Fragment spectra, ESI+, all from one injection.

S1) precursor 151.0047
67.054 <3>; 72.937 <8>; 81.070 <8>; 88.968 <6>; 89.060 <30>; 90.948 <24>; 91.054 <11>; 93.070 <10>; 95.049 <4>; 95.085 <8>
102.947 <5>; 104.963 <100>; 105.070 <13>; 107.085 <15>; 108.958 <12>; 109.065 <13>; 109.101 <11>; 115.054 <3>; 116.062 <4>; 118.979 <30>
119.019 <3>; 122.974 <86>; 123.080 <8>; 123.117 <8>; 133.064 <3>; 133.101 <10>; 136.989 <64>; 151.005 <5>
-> Likely inorganic or metal-containing ion. Estimated probability 0.80. It comes off at 13.9 min.

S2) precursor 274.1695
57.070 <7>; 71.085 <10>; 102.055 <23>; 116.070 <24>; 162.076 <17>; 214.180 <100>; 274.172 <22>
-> Fragments with one fitting formula: 71.085 C5H11+, 57.070 C4H9+. It comes off at 13.9 min.

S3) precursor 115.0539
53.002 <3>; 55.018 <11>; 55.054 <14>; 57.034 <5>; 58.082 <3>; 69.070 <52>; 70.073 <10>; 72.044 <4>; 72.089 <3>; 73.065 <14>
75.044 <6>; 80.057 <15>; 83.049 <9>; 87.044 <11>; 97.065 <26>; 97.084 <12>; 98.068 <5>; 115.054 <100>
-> Best ion formula, uncertain: C9H7+. May be an in-source fragment. It comes off at 13.9 min.

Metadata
Mass spectrometer: Q Exactive HF
Preparation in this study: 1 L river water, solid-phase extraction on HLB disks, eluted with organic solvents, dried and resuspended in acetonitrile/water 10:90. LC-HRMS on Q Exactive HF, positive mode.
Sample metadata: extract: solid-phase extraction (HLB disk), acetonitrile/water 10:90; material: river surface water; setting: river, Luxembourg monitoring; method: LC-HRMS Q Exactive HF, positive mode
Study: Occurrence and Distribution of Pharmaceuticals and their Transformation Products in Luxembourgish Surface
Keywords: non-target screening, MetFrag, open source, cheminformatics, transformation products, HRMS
